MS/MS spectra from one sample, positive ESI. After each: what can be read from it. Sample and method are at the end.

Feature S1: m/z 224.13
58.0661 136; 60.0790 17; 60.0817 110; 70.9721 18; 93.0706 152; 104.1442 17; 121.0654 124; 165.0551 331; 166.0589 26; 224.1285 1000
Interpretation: Low-mass fragments fit 121.0654 C8H9O+, 93.0706 C7H9+, 60.0817 C3H10N+, 58.0661 C3H8N+. No confident formula. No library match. Eluted at 8.7 min.

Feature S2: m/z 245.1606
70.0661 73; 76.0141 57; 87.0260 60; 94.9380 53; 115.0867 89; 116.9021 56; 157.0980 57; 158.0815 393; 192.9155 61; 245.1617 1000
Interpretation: Low-mass fragments fit 157.0980 C7H13N2O2+, 115.0867 C5H11N2O+, 70.0661 C4H8N+. No confident formula. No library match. Eluted at 8.6 min.

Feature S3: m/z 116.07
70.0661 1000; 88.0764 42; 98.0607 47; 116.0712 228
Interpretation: Low-mass fragments fit 70.0661 C4H8N+. No confident formula. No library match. Eluted at 8.6 min.

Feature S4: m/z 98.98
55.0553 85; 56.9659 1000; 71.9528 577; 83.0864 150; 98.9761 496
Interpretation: Likely inorganic or metal-containing ion. Estimated probability 0.80. Eluted at 8.6 min.

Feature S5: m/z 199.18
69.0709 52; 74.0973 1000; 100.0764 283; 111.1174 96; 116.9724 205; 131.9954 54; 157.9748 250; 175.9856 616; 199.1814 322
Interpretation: Low-mass fragments fit 111.1174 C8H15+, 100.0764 C5H10NO+, 74.0973 C4H12N+, 69.0709 C5H9+. No confident formula. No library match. Eluted at 8.6 min.

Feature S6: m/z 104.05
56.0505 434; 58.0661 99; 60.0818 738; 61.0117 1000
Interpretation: No confident formula. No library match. Eluted at 8.6 min.

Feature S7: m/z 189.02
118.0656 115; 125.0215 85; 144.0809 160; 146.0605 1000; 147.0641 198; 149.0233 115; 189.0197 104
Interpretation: No confident formula. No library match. Eluted at 8.8 min.

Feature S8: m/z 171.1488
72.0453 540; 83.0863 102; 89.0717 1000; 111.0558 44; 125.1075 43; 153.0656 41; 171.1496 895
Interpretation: Low-mass fragments fit 89.0717 C3H9N2O+, 83.0863 C6H11+, 72.0453 C3H6NO+. No confident formula. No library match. Eluted at 8.7 min.

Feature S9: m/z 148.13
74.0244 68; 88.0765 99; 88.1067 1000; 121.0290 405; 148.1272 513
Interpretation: No confident formula. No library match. Eluted at 8.7 min.

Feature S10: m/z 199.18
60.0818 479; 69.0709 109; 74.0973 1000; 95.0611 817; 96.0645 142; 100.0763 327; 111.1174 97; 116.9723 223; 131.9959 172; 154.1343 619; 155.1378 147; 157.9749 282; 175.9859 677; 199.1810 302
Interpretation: Low-mass fragments fit 154.1343 C8H16N3+, 111.1174 C8H15+, 100.0763 C5H10NO+, 74.0973 C4H12N+, 69.0709 C5H9+, 60.0818 C3H10N+. No confident formula. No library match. Eluted at 8.9 min.

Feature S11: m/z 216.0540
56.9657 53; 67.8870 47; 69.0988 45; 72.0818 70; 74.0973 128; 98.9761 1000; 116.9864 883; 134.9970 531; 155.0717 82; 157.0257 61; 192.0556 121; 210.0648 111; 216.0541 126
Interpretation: Probably not a sample metabolite as such: calcium adduct ion, CaC7H14NO4+. Estimated probability 0.66. Eluted at 8.9 min.

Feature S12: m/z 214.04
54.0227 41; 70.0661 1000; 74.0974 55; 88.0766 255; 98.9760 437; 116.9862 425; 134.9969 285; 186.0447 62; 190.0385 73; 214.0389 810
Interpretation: Low-mass fragments fit 88.0766 C4H10NO+, 74.0974 C4H12N+, 70.0661 C4H8N+. No confident formula. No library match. Eluted at 8.7 min.

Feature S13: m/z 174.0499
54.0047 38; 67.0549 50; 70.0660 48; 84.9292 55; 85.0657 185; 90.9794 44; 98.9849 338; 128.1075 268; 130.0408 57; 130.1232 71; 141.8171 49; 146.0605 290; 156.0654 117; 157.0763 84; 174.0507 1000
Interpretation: No confident formula. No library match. Eluted at 8.6 min.

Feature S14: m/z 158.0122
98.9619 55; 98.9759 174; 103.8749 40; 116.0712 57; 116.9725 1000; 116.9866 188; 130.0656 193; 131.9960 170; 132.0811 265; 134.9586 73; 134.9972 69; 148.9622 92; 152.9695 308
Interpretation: Likely inorganic or metal-containing ion. Estimated probability 0.80. Eluted at 8.6 min.

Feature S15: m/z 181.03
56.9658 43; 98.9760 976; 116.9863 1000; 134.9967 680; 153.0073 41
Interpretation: Probably not a sample metabolite as such: calcium adduct ion, CaC9H10Na+. Estimated probability 0.95. Eluted at 8.7 min.

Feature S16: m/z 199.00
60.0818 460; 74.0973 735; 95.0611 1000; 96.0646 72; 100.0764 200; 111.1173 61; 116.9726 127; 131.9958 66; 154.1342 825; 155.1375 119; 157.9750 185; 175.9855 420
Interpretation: No confident formula. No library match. Eluted at 9.0 min.

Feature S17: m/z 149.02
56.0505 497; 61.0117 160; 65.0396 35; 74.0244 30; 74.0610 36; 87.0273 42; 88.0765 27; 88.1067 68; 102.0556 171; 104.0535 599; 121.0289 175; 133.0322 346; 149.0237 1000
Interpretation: Low-mass fragments fit 74.0244 C2H4NO2+, 65.0396 C5H5+. No confident formula. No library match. Eluted at 8.7 min.

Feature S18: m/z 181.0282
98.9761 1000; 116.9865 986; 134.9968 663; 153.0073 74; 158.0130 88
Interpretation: Probably not a sample metabolite as such: calcium adduct ion, CaC6H9N2O2+. Estimated probability 0.89. Eluted at 8.9 min.

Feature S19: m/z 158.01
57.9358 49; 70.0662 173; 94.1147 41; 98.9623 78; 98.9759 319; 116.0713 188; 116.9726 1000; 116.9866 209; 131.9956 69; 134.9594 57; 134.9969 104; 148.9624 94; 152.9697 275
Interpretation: Likely inorganic or metal-containing ion. Estimated probability 0.80. Eluted at 8.8 min.

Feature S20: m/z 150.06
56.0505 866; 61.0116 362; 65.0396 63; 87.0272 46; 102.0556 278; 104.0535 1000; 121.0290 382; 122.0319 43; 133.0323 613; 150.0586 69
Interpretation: Low-mass fragments fit 102.0556 C4H8NO2+, 56.0505 C3H6N+. No confident formula. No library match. Eluted at 8.9 min.

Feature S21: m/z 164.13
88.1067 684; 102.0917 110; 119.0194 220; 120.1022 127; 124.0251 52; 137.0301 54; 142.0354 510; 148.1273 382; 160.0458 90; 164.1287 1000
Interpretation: Low-mass fragments fit 120.1022 C5H14NO2+, 102.0917 C5H12NO+. No confident formula. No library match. Eluted at 8.8 min.

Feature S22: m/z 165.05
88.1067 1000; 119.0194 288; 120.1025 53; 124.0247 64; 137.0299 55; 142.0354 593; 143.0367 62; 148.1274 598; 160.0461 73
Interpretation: Probably not a sample metabolite as such: magnesium adduct ion, MgC6H9N2O2+. A better scan would help confirm this. Estimated probability 0.92. Eluted at 8.7 min.

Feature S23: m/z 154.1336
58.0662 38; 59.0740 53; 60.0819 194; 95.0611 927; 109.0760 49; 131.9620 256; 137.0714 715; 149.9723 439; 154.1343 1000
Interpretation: Low-mass fragments fit 109.0760 C6H9N2+, 95.0611 C5H7N2+. No confident formula. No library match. Eluted at 8.9 min.

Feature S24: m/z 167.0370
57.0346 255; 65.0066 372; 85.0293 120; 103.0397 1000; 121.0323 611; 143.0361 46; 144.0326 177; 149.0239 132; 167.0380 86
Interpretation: Low-mass fragments fit 103.0397 C4H7O3+, 57.0346 C3H5O+. No confident formula. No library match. Eluted at 8.9 min.

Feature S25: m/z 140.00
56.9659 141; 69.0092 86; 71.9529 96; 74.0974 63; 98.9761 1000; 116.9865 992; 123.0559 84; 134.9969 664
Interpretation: Likely inorganic or metal-containing ion. Estimated probability 0.80. Eluted at 8.8 min.

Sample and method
Species: Geodermatophilaceae_bacterium
Mass spectrometer: Q Exactive
Preparation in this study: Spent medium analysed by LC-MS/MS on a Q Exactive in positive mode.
This injection: strain: URHA0031; material: spent medium; method: Q Exactive, positive mode, LC-MS/MS; treatment: bacterial isolate incubation in plant exudates
Data set: Avena isolates exudates uptake
Tags: Avena, isolates, exudates, uptake
